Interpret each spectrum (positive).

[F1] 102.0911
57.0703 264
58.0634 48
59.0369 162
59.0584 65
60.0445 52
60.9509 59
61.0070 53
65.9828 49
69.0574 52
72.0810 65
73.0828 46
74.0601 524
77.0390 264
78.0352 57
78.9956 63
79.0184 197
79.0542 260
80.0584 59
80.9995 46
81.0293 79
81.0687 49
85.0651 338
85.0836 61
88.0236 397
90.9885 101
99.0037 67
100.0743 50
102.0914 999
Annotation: Ion formula C5H12NO+; adduct and structure open. Eluted at 848 s.

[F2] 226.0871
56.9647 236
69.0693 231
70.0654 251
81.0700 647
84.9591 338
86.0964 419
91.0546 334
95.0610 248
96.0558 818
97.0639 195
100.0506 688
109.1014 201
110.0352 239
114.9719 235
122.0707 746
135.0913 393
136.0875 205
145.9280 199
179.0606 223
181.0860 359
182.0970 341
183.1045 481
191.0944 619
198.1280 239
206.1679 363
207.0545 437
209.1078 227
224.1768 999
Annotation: Precursor loses CO2 to 182.0970. Low-mass fragments fit 136.0875 C7H10N3+, 96.0558 C4H6N3+, 95.0610 C5H7N2+, 91.0546 C7H7+, 86.0964 C5H12N+, 70.0654 C4H8N+. No formula scored well. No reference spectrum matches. Eluted at 812 s.

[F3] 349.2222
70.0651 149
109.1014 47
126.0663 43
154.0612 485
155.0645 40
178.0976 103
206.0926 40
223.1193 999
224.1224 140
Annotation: Low-mass fragments fit 154.0612 C6H8N3O2+, 70.0651 C4H8N+. Tentative formulas, best first: C18H29N4O3+, score 0.11. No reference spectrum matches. Eluted at 861 s.

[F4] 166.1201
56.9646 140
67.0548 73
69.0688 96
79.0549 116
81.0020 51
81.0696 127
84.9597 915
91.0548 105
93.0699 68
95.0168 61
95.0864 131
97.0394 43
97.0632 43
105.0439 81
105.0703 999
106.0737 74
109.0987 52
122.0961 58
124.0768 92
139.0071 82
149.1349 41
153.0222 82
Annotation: Ion formula C8H17NNaO+; adduct and structure open. This ion alone may not settle the call. Much of the strong signal is not assigned to this ion. Eluted at 849 s.

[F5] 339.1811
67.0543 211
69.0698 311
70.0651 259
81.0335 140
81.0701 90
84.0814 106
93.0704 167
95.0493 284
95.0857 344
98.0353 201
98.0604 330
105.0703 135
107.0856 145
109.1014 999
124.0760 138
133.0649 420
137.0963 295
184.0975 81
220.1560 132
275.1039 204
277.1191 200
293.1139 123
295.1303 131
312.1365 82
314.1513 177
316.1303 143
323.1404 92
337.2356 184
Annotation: Low-mass fragments fit 137.0963 C9H13O+, 124.0760 C7H10NO+, 109.1014 C8H13+, 107.0856 C8H11+, 105.0703 C8H9+, 98.0604 C5H8NO+, 98.0353 C3H4N3O+, 95.0857 C7H11+, 95.0493 C6H7O+, 93.0704 C7H9+, 84.0814 C5H10N+, 81.0701 C6H9+, 81.0335 C5H5O+, 70.0651 C4H8N+, 69.0698 C5H9+, 67.0543 C5H7+. Tentative formulas, best first: C19H23N4O2+, score 0.46. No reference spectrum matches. Eluted at 833 s.

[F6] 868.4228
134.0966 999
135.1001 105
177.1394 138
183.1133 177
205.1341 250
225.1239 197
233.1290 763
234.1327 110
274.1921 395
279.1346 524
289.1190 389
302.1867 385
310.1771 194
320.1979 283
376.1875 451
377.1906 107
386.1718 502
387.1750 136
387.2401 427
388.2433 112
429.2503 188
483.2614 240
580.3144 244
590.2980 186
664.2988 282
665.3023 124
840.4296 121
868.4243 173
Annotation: Precursor loses CO to 840.4296. Low-mass fragments fit 134.0966 C9H12N+. No formula scored well. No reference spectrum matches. Eluted at 827 s.

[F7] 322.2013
55.0538 47 C4H7+
67.0541 82 C5H7+
69.0702 109 C5H9+
73.0651 75 C4H9O+
79.0545 316 C6H7+
81.0703 135 C6H9+
83.0495 276 C5H7O+
91.0545 231 C7H7+
93.0700 85 C7H9+
95.0856 180 C7H11+
96.0805 71 C6H10N+
105.0702 999 C8H9+
106.0738 68
107.0861 428 C8H11+
109.0648 51 C7H9O+
109.1015 306 C8H13+
119.0605 112
119.0861 58 C9H11+
123.0812 61 C8H11O+
123.1170 56 C9H15+
124.0763 217 C7H10NO+
133.0654 354 C9H9O+
137.0961 102 C9H13O+
141.0409 48
151.0758 169 C9H11O2+
179.0819 93
195.0633 466
309.0401 80
Annotation: Tentative composition C18H28NO4+. Eluted at 810 s.

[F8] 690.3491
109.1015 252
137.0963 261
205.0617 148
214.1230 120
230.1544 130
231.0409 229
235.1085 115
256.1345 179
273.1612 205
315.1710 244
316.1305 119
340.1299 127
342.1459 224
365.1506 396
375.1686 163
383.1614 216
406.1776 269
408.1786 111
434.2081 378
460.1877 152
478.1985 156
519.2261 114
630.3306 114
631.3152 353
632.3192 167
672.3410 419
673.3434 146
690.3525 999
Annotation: Precursor loses H2O to 672.3410, C2H4O2 to 630.3306. Low-mass fragments fit 137.0963 C9H13O+, 109.1015 C8H13+. No formula scored well. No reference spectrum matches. Eluted at 814 s.

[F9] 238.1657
67.0540 60 C5H7+
68.0243 536
109.1013 157 C8H13+
126.1277 171 C8H16N+
182.0855 29
195.1605 80 C10H19N4+ loss of HNCO
200.0962 36
220.1564 43 C11H18N5+ loss of H2O
238.1665 999 precursor
Annotation: Tentative composition C11H20N5O+. Eluted at 861 s.

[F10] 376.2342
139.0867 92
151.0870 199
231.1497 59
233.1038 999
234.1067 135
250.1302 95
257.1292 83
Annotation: Low-mass fragments fit 151.0870 C8H11N2O+, 139.0867 C7H11N2O+. Tentative formulas, best first: C19H30N5O3+, score 0.19. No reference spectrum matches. Eluted at 811 s.

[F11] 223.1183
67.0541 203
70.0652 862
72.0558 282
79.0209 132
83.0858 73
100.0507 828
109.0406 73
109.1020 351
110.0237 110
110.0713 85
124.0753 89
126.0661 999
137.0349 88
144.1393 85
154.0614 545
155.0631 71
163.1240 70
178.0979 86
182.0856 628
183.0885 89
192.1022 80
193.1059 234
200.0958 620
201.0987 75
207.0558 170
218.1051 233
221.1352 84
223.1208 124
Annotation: Low-mass fragments fit 154.0614 C6H8N3O2+, 126.0661 C5H8N3O+, 110.0713 C5H8N3+, 110.0237 C5H4NO2+, 100.0507 C3H6N3O+, 83.0858 C6H11+, 72.0558 C2H6N3+, 70.0652 C4H8N+. No formula scored well. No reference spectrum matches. Eluted at 860 s.

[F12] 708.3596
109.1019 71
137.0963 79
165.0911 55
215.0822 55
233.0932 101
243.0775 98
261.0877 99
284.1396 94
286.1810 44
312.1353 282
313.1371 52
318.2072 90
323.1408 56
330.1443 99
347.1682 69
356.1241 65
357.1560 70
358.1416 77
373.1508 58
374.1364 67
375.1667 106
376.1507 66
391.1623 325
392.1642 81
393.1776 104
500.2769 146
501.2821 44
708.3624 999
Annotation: Low-mass fragments fit 137.0963 C9H13O+, 109.1019 C8H13+. No formula scored well. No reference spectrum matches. Eluted at 815 s.

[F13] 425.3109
57.0340 55 C3H5O+
59.0491 999 C3H7O+
60.0527 77
69.0699 121 C5H9+
70.0655 98
99.0804 148 C6H11O+
100.0765 63
107.0858 68 C8H11+
109.1015 198 C8H13+
115.0751 80 C6H11O2+
117.0911 919 C6H13O2+
118.0945 56
120.0812 93
134.0968 206
137.0963 68 C9H13O+
183.1127 83
185.0714 118
198.1288 104
200.1072 491
201.1119 85
205.0616 194
213.1398 101
214.1228 344
226.1198 461 C12H18O4+•
227.1236 52
241.1338 261
259.1455 134
268.1296 80
Annotation: Likely PPG (7), CC(O)COC(C)COC(C)COC(C)COC(C)COC(C)COC(C)CO (C21H44O8, [M+H]+). Eluted at 843 s.
Ranked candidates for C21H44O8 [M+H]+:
- PPG (7), CC(O)COC(C)COC(C)COC(C)COC(C)COC(C)COC(C)CO (0.83)
- CC(O)COCC(C)OCC(C)OCC(C)OCC(C)OCC(C)OCC(C)O (0.07)
- none of these (0.10)

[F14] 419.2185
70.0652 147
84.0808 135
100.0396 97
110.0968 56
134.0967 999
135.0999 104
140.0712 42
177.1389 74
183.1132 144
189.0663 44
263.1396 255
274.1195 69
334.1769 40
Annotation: Low-mass fragments fit 134.0967 C9H12N+, 110.0968 C7H12N+, 100.0396 C4H6NO2+, 84.0808 C5H10N+, 70.0652 C4H8N+. No formula scored well. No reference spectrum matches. Eluted at 821 s.

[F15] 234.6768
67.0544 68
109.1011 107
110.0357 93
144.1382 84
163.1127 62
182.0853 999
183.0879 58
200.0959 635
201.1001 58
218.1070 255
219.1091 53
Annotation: No formula scored well. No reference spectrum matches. Eluted at 853 s.

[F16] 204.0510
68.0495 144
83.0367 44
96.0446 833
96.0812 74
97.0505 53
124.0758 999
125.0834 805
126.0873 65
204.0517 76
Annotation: Tentative formulas, best first: C8H14NOS2+, score 0.78. If C8H14NOS2+: peaks explained: 124.0758 C7H10NO+, 96.0812 C6H10N+, 96.0446 C5H6NO+, 68.0495 C4H6N+. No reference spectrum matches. Eluted at 828 s.

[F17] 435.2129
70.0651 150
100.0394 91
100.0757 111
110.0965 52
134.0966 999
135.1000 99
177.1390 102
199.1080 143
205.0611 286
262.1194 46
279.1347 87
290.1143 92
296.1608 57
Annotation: Low-mass fragments fit 134.0966 C9H12N+, 110.0965 C7H12N+, 100.0757 C5H10NO+, 100.0394 C4H6NO2+, 70.0651 C4H8N+. No formula scored well. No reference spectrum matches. Eluted at 845 s.

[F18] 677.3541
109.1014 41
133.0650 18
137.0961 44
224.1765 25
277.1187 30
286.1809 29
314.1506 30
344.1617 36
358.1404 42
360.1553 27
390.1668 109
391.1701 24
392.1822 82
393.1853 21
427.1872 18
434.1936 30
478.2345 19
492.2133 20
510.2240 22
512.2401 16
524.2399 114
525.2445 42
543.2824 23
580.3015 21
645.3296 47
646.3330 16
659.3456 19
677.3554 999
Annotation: Precursor loses H2O to 659.3456, CH4O to 645.3296. Low-mass fragments fit 137.0961 C9H13O+, 109.1014 C8H13+. Tentative formulas, best first: C37H49N4O8+, score 0.19. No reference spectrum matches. Eluted at 831 s.

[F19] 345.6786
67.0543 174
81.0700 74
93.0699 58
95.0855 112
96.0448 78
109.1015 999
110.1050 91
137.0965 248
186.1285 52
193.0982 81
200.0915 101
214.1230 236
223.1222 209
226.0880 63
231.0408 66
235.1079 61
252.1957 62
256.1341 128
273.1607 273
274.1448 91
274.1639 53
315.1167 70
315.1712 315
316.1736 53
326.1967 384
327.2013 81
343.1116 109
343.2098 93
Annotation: Low-mass fragments fit 137.0965 C9H13O+, 109.1015 C8H13+, 96.0448 C5H6NO+, 95.0855 C7H11+, 93.0699 C7H9+, 81.0700 C6H9+, 67.0543 C5H7+. No formula scored well. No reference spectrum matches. Eluted at 818 s.

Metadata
Species: Streptomyces
MS platform: maXis
Study design: Paired omics dataset of Pseudomonas, Streptomyces and Nocardia strains grown in different media, with medium controls and blanks. Metabolites were profiled by LC-MS for molecular networking.
Preparation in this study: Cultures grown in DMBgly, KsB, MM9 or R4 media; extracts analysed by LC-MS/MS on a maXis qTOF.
This injection: strain: SW4; medium: R4
Study: Dataset Creation from GNPS Molcular Networking - Pseudomonas, streptomycetes, and Nocardia spp.
Keywords: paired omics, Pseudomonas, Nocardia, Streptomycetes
